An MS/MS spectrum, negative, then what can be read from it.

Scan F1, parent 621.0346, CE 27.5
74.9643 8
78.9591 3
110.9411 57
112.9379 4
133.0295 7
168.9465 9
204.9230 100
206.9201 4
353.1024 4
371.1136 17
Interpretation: Reads as inorganic or metal-containing ion.

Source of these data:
Study organism: Scutellaria barbata
MS platform: Q Exactive
Data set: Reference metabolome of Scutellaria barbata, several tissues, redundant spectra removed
